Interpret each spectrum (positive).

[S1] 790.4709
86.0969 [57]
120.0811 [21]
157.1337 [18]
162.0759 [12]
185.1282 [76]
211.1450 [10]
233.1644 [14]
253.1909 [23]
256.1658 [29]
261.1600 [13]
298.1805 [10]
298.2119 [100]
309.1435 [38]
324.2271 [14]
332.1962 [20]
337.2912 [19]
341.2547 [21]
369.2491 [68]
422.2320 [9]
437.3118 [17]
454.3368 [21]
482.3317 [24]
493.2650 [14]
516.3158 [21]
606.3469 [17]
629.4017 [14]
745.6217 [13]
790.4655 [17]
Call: Fragments with one fitting formula: 157.1337 C8H17N2O+, 120.0811 C8H10N+, 86.0969 C5H12N+. Formula: undetermined. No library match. Retention 5.7 min.

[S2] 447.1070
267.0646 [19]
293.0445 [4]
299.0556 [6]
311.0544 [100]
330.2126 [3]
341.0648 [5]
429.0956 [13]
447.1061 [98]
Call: Best ion formula, uncertain: C25H19O8+. Retention 4.1 min.
Fragment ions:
  m/z 267.0646 C16H11O4+
  m/z 293.0445 C17H9O5+
  m/z 299.0556 C16H11O6+
  m/z 311.0544 C17H11O6+
  m/z 341.0648 C18H13O7+
  m/z 429.0956 C25H17O7+ loss of H2O
  m/z 447.1061 C25H19O8+ (precursor)

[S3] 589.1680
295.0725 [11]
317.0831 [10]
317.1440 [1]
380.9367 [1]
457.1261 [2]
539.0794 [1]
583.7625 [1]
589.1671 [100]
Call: Best ion formula, uncertain: C27H34KO12+. Another ion of the same compound would help confirm this. Retention 5.6 min.
Fragment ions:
  m/z 295.0725 C16H16KO3+
  m/z 317.1440 C11H25O10+
  m/z 457.1261 C22H26KO8+
  m/z 589.1671 C27H34KO12+ (precursor)

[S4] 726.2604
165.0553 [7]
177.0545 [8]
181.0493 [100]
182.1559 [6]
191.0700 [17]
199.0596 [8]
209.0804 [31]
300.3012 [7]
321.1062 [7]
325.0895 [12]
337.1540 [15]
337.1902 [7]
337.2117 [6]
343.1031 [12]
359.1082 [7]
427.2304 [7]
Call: Likely formula C33H40O17 ([M+NH4]+, ion C33H44NO17+). Retention 4.7 min.
Fragment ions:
  m/z 165.0553 C9H9O3+
  m/z 177.0545 C10H9O3+
  m/z 181.0493 C9H9O4+
  m/z 191.0700 C11H11O3+
  m/z 199.0596 C9H11O5+
  m/z 209.0804 C11H13O4+
  m/z 337.1540 C17H23NO6+•
  m/z 343.1031 C15H19O9+
  m/z 359.1082 C26H15O2+

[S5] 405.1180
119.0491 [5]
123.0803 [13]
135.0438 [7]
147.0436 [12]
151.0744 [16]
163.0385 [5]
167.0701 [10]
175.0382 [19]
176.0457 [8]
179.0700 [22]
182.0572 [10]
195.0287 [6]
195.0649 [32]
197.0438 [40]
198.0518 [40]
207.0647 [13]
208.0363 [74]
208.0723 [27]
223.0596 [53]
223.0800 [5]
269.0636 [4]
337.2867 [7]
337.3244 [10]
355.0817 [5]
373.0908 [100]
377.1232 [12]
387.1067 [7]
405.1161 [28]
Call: Likely formula C20H20O9 ([M+H]+, ion C20H21O9+). Retention 6.3 min.
Fragment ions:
  m/z 119.0491 C8H7O+
  m/z 123.0803 C8H11O+
  m/z 135.0438 C8H7O2+
  m/z 147.0436 C9H7O2+
  m/z 163.0385 C9H7O3+
  m/z 167.0701 C9H11O3+
  m/z 175.0382 C10H7O3+
  m/z 179.0700 C10H11O3+
  m/z 195.0287 C9H7O5+
  m/z 195.0649 C10H11O4+
  m/z 197.0438 C9H9O5+
  m/z 198.0518 C9H10O5+•
  m/z 207.0647 C11H11O4+
  m/z 208.0363 C10H8O5+•
  m/z 208.0723 C11H12O4+•
  m/z 223.0596 C11H11O5+
  m/z 355.0817 C19H15O7+ loss of CH6O2
  m/z 373.0908 C19H17O8+ loss of CH4O
  m/z 377.1232 C19H21O8+ loss of CO
  m/z 387.1067 C20H19O8+ loss of H2O
  m/z 405.1161 C20H21O9+ (precursor)

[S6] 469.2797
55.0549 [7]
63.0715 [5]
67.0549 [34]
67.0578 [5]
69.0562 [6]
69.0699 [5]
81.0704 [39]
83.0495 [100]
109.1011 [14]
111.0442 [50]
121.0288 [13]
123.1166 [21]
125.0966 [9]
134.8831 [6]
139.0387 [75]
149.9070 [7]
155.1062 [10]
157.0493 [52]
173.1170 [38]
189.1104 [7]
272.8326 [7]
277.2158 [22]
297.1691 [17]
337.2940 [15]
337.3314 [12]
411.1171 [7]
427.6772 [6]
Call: Best ion formula, uncertain: C25H41O8+. Retention 6.3 min.
Fragment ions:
  m/z 55.0549 C4H7+
  m/z 67.0549 C5H7+
  m/z 69.0699 C5H9+
  m/z 81.0704 C6H9+
  m/z 83.0495 C5H7O+
  m/z 109.1011 C8H13+
  m/z 111.0442 C6H7O2+
  m/z 121.0288 C7H5O2+
  m/z 123.1166 C9H15+
  m/z 125.0966 C8H13O+
  m/z 139.0387 C7H7O3+
  m/z 155.1062 C9H15O2+
  m/z 157.0493 C7H9O4+
  m/z 173.1170 C9H17O3+
  m/z 277.2158 C18H29O2+
  m/z 297.1691 C16H25O5+

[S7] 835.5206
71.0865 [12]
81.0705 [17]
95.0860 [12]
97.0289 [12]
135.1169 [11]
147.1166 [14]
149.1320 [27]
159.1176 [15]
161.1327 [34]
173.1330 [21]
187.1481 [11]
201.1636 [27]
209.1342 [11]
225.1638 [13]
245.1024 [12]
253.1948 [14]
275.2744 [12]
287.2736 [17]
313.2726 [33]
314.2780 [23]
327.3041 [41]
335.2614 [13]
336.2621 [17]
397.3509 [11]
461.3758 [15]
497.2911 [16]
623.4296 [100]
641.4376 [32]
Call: Best ion formula, uncertain: C46H75O13+. Retention 7.5 min.
Fragment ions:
  m/z 71.0865 C5H11+
  m/z 81.0705 C6H9+
  m/z 95.0860 C7H11+
  m/z 97.0289 C5H5O2+
  m/z 135.1169 C10H15+
  m/z 147.1166 C11H15+
  m/z 149.1320 C11H17+
  m/z 159.1176 C12H15+
  m/z 161.1327 C12H17+
  m/z 173.1330 C13H17+
  m/z 187.1481 C14H19+
  m/z 201.1636 C15H21+
  m/z 225.1638 C17H21+
  m/z 245.1024 C11H17O6+
  m/z 253.1948 C19H25+
  m/z 275.2744 C20H35+
  m/z 287.2736 C21H35+
  m/z 313.2726 C19H37O3+
  m/z 327.3041 C24H39+
  m/z 497.2911 C30H41O6+
  m/z 623.4296 C39H59O6+

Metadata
Source: Strelitzia
MS platform: Orbitrap Fusion
Material: stem
Setting: botanical garden, adult live plants
Data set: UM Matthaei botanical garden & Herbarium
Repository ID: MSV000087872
